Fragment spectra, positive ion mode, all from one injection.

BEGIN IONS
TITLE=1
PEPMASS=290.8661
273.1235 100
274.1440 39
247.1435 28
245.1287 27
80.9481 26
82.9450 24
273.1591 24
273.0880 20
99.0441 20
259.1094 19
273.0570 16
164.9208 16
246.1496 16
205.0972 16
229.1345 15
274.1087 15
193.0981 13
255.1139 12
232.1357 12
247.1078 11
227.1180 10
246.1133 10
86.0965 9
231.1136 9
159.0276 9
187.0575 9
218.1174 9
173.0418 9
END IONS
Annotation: By mass alone: 86.0965 C5H12N+. No formula scored well. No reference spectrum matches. RT 0.7 min.

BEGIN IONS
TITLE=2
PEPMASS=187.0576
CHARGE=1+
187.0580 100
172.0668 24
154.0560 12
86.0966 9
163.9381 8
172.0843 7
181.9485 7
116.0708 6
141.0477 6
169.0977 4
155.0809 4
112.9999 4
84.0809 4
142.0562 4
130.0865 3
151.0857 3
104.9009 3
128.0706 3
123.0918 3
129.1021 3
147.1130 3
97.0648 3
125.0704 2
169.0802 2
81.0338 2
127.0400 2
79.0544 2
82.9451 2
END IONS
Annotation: No formula scored well. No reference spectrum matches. RT 0.7 min.

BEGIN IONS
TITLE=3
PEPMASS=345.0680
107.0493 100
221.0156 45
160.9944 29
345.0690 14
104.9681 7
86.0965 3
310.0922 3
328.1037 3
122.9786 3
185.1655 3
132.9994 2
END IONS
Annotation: Formula candidates: C11H13N4O9+ (72% of fragment height). If right, neutral C11H12N4O9, [M+H]+. If C11H13N4O9+: assigned ions: 221.0156 C4H5N4O7+, 107.0493 C7H7O+. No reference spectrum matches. RT 1.0 min.

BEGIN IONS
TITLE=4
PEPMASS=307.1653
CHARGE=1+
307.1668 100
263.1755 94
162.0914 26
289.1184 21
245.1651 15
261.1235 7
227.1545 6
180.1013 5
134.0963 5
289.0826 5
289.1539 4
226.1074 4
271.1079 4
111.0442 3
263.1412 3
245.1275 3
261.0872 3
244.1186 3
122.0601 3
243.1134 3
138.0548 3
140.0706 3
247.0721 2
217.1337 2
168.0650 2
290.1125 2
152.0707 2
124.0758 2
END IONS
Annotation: Ion formula probably C16H23N2O4+. This ion alone may not settle the call. Confidence 0.55. RT 1.2 min.
Peak assignments: 134.0963 C9H12N+ (C7H11NO4 lost) | 162.0914 C10H12NO+ (C6H11NO3 lost) | 180.1013 C10H14NO2+ (C6H9NO2 lost) | 226.1074 C11H16NO4+ (C5H7N lost) | 227.1545 C15H19N2+ (CH4O4 lost) | 245.1651 C15H21N2O+ (CH2O3 lost) | 261.1235 C14H17N2O3+ (C2H6O lost) | 263.1755 C15H23N2O2+ (CO2 lost) | 307.1668 C16H23N2O4+ (precursor)

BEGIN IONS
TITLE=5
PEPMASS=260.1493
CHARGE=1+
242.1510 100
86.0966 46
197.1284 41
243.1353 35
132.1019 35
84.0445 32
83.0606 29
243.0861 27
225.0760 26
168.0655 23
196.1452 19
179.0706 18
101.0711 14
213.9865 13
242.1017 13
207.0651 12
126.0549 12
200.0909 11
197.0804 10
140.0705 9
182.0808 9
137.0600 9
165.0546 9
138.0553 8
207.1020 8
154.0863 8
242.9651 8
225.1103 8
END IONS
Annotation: Ion formula probably C12H22NO5+. This spectrum alone may not be enough to confirm it. RT 1.7 min.

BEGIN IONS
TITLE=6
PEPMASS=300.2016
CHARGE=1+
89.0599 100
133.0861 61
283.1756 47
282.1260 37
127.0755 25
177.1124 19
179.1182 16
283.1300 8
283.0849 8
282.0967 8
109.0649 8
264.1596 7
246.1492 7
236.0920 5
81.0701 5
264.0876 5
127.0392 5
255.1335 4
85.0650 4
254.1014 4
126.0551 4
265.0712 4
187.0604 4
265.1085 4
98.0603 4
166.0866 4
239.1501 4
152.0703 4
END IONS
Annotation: [M+NH4]+ of C12H26O7, probably Hexaethylene glycol, OCCOCCOCCOCCOCCOCCO. Class: Organooxygen compounds. Confidence 0.88. RT 1.9 min.
Possible structures for C12H26O7 [M+NH4]+ (probability): Hexaethylene glycol, OCCOCCOCCOCCOCCOCCO: 0.88 | none of these: 0.12
Peak assignments: 81.0701 C6H9+ | 85.0650 C5H9O+ | 89.0599 C4H9O2+ | 109.0649 C7H9O+ (C5H21NO6 lost) | 127.0392 C6H7O3+ (C6H23NO4 lost) | 127.0755 C7H11O2+ (C5H19NO5 lost) | 133.0861 C6H13O3+ (C6H17NO4 lost) | 283.1756 C12H27O7+ (NH3 lost)

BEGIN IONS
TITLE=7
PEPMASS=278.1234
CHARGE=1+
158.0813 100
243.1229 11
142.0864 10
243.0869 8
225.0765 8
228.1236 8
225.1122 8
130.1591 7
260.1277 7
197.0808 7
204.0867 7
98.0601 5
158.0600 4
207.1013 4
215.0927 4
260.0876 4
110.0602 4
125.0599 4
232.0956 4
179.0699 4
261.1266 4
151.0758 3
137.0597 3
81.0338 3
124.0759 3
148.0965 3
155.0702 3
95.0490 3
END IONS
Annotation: Formula candidates: C11H20NO7+ (70% of fragment height). If C11H20NO7+: peaks explained: 243.0869 C11H15O6+, 225.0765 C11H13O5+, 204.0867 C8H14NO5+, 197.0808 C10H13O4+, 158.0813 C7H12NO3+, 158.0600 C10H8NO+, 142.0864 C7H12NO2+, 98.0601 C5H8NO+. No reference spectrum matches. RT 2.5 min.

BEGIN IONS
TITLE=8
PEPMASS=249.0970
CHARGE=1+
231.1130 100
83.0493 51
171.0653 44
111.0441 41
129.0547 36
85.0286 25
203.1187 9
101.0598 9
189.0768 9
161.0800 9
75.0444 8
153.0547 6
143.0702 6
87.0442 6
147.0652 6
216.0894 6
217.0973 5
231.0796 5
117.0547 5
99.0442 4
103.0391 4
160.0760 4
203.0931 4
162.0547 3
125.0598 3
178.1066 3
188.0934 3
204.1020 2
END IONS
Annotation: Likely formula C10H16O7 ([M+H]+, ion C10H17O7+). Confidence 0.98. RT 2.6 min.
Peak assignments: 75.0444 C3H7O2+ (C7H10O5 lost) | 83.0493 C5H7O+ (C5H10O6 lost) | 85.0286 C4H5O2+ (C6H12O5 lost) | 87.0442 C4H7O2+ (C6H10O5 lost) | 99.0442 C5H7O2+ (C5H10O5 lost) | 101.0598 C5H9O2+ (C5H8O5 lost) | 103.0391 C4H7O3+ (C6H10O4 lost) | 111.0441 C6H7O2+ (C4H10O5 lost) | 117.0547 C5H9O3+ (C5H8O4 lost) | 129.0547 C6H9O3+ (C4H8O4 lost) | 143.0702 C7H11O3+ (C3H6O4 lost) | 147.0652 C6H11O4+ (C4H6O3 lost) | 153.0547 C8H9O3+ (C2H8O4 lost) | 161.0800 C7H13O4+ (C3H4O3 lost) | 171.0653 C8H11O4+ (C2H6O3 lost) | 189.0768 C8H13O5+ (C2H4O2 lost)

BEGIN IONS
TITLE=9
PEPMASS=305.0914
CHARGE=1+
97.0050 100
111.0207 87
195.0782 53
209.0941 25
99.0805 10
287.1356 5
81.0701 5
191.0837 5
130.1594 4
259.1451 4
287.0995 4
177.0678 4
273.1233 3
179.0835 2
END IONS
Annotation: Ion formula probably C9H23O7P2+. Confidence 0.89. RT 2.6 min.
Peak assignments: 81.0701 C6H9+ | 97.0050 CH6O3P+ | 99.0805 C6H11O+ | 111.0207 C2H8O3P+ (C7H15O4P lost) | 191.0837 C8H16O3P+ (CH7O4P lost) | 195.0782 C7H16O4P+ (C2H7O3P lost) | 209.0941 C8H18O4P+ (CH5O3P lost)

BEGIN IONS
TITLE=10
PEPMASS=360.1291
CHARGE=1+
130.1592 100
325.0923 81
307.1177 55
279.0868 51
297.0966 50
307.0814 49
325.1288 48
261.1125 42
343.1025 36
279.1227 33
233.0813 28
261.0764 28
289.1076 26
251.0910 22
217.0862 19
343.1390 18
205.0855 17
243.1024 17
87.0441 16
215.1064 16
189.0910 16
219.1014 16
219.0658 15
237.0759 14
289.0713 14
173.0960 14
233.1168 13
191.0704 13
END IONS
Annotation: Likely formula C15H18O9 ([M+NH4]+, ion C15H22NO9+). Confidence 0.97. RT 2.7 min.
Peak assignments: 87.0441 C4H7O2+ | 173.0960 C12H13O+ (C3H9NO8 lost) | 189.0910 C12H13O2+ (C3H9NO7 lost) | 191.0704 C11H11O3+ (C4H11NO6 lost) | 205.0855 C12H13O3+ (C3H9NO6 lost) | 215.1064 C14H15O2+ (CH7NO7 lost) | 217.0862 C13H13O3+ (C2H9NO6 lost) | 219.0658 C12H11O4+ (C3H11NO5 lost) | 219.1014 C13H15O3+ (C2H7NO6 lost) | 233.0813 C13H13O4+ (C2H9NO5 lost) | 233.1168 C14H17O3+ (CH5NO6 lost) | 237.0759 C12H13O5+ (C3H9NO4 lost) | 251.0910 C13H15O5+ (C2H7NO4 lost) | 261.0764 C14H13O5+ (CH9NO4 lost) | 279.0868 C14H15O6+ (CH7NO3 lost) | 289.0713 C15H13O6+ (H9NO3 lost) | 297.0966 C14H17O7+ (CH5NO2 lost) | 307.0814 C15H15O7+ (2 H2O + NH3 lost) | 325.0923 C15H17O8+ (H2O + NH3 lost) | 343.1025 C15H19O9+ (NH3 lost)

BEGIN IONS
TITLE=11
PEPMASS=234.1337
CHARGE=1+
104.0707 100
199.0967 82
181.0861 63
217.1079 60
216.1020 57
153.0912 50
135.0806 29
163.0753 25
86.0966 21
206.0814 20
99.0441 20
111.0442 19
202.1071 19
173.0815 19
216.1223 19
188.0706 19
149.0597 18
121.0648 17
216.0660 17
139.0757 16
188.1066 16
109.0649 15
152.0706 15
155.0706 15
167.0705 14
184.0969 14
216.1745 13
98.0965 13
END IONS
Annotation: [M+H]+ of C10H19NO5; a weak lead is Methyl pantothenate, COC(=O)CCNC(=O)C(O)C(C)(C)CO or something close to it. Class: Carboxylic acids and derivatives. This scan alone may not settle the call. Confidence 0.51. RT 3.1 min.
Possible structures for C10H19NO5 [M+H]+ (probability): Methyl pantothenate, COC(=O)CCNC(=O)C(O)C(C)(C)CO: 0.39 | none of these: 0.61
Peak assignments: 86.0966 C5H12N+ (C5H8O5 lost) | 98.0965 C6H12N+ (C4H8O5 lost) | 99.0441 C5H7O2+ (C5H13NO3 lost) | 104.0707 C4H10NO2+ (C6H10O3 lost) | 109.0649 C7H9O+ (C3H11NO4 lost) | 111.0442 C6H7O2+ (C4H13NO3 lost) | 121.0648 C8H9O+ (C2H11NO4 lost) | 135.0806 C9H11O+ (CH9NO4 lost) | 139.0757 C8H11O2+ (C2H9NO3 lost) | 149.0597 C9H9O2+ (CH11NO3 lost) | 152.0706 C8H10NO2+ (C2H10O3 lost) | 153.0912 C9H13O2+ (CH7NO3 lost) | 155.0706 C8H11O3+ (C2H9NO2 lost) | 163.0753 C10H11O2+ (H9NO3 lost) | 167.0705 C9H11O3+ (CH9NO2 lost) | 173.0815 C8H13O4+ (C2H7NO lost) | 181.0861 C10H13O3+ (2 H2O + NH3 lost) | 184.0969 C9H14NO3+ (CH6O2 lost) | 199.0967 C10H15O4+ (H2O + NH3 lost) | 202.1071 C9H16NO4+ (CH4O lost) | 216.1223 C10H18NO4+ (H2O lost) | 217.1079 C10H17O5+ (NH3 lost)

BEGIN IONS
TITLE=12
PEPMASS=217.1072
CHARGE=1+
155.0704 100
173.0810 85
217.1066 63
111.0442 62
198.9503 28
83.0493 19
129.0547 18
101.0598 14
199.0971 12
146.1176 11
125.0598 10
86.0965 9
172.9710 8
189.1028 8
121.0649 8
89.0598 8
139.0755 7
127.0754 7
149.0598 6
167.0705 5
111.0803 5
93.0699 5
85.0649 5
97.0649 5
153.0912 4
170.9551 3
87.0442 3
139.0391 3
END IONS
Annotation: Ion formula probably C10H17O5+. May be an in-source fragment. Confidence 0.59. RT 3.2 min.
Peak assignments: 83.0493 C5H7O+ (C5H10O4 lost) | 85.0649 C5H9O+ (C5H8O4 lost) | 89.0598 C4H9O2+ (C6H8O3 lost) | 93.0699 C7H9+ (C3H8O5 lost) | 97.0649 C6H9O+ (C4H8O4 lost) | 101.0598 C5H9O2+ (C5H8O3 lost) | 111.0442 C6H7O2+ (C4H10O3 lost) | 111.0803 C7H11O+ (C3H6O4 lost) | 121.0649 C8H9O+ (C2H8O4 lost) | 125.0598 C7H9O2+ (C3H8O3 lost) | 127.0754 C7H11O2+ (C3H6O3 lost) | 129.0547 C6H9O3+ (C4H8O2 lost) | 139.0755 C8H11O2+ (C2H6O3 lost) | 149.0598 C9H9O2+ (CH8O3 lost) | 155.0704 C8H11O3+ (C2H6O2 lost) | 167.0705 C9H11O3+ (CH6O2 lost) | 173.0810 C8H13O4+ (C2H4O lost) | 199.0971 C10H15O4+ (H2O lost) | 217.1066 C10H17O5+ (precursor)

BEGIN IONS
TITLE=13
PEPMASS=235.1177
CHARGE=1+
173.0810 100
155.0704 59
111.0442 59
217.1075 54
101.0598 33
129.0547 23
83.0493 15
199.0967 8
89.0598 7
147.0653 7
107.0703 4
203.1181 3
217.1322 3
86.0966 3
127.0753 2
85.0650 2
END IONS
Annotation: Tentatively 6-[2-(2-hydroxyethoxy)ethoxy]-6-oxohexanoic acid, O=C(O)CCCCC(=O)OCCOCCO (C10H18O6, [M+H]+). Class: Hydroxy acids and derivatives. Confidence 0.53. RT 3.4 min.
Possible structures for C10H18O6 [M+H]+ (probability): 6-[2-(2-hydroxyethoxy)ethoxy]-6-oxohexanoic acid, O=C(O)CCCCC(=O)OCCOCCO: 0.53 | bis(2-hydroxyethyl) hexanedioate, O=C(CCCCC(=O)OCCO)OCCO: 0.18 | none of these: 0.29
Peak assignments: 83.0493 C5H7O+ (C5H12O5 lost) | 89.0598 C4H9O2+ (C6H10O4 lost) | 101.0598 C5H9O2+ (C5H10O4 lost) | 111.0442 C6H7O2+ (C4H12O4 lost) | 129.0547 C6H9O3+ (C4H10O3 lost) | 147.0653 C6H11O4+ (C4H8O2 lost) | 155.0704 C8H11O3+ (C2H8O3 lost) | 173.0810 C8H13O4+ (C2H6O2 lost) | 199.0967 C10H15O4+ (2 H2O lost) | 217.1075 C10H17O5+ (H2O lost)

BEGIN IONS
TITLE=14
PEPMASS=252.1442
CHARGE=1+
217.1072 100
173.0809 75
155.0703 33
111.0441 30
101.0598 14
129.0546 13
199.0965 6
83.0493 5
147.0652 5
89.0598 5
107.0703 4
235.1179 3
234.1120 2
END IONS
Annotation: Tentatively 6-[2-(2-hydroxyethoxy)ethoxy]-6-oxohexanoic acid, O=C(O)CCCCC(=O)OCCOCCO (C10H18O6, [M+NH4]+). Confidence 0.64. RT 3.4 min.
Possible structures for C10H18O6 [M+NH4]+ (probability): 6-[2-(2-hydroxyethoxy)ethoxy]-6-oxohexanoic acid, O=C(O)CCCCC(=O)OCCOCCO: 0.64 | bis(2-hydroxyethyl) hexanedioate, O=C(CCCCC(=O)OCCO)OCCO: 0.15 | none of these: 0.21
Peak assignments: 83.0493 C5H7O+ (C5H15NO5 lost) | 89.0598 C4H9O2+ (C6H13NO4 lost) | 101.0598 C5H9O2+ (C5H13NO4 lost) | 107.0703 C4H11O3+ (C6H11NO3 lost) | 111.0441 C6H7O2+ (C4H15NO4 lost) | 129.0546 C6H9O3+ (C4H13NO3 lost) | 147.0652 C6H11O4+ (C4H11NO2 lost) | 155.0703 C8H11O3+ (C2H11NO3 lost) | 173.0809 C8H13O4+ (C2H9NO2 lost) | 199.0965 C10H15O4+ (2 H2O + NH3 lost) | 217.1072 C10H17O5+ (H2O + NH3 lost)

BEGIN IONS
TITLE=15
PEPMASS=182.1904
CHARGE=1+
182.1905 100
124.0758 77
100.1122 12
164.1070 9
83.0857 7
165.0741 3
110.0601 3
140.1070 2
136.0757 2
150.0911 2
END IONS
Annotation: The ion is C12H24N+. RT 4.4 min.

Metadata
Source given for the study: Ocean Environmental Samples
MS platform: Q Exactive
Study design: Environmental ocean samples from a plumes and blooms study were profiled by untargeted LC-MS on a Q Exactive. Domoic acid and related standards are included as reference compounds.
Sample: method: Q Exactive LC-MS
Project: 220420 PlumesBlooms EnvMetabOrbi
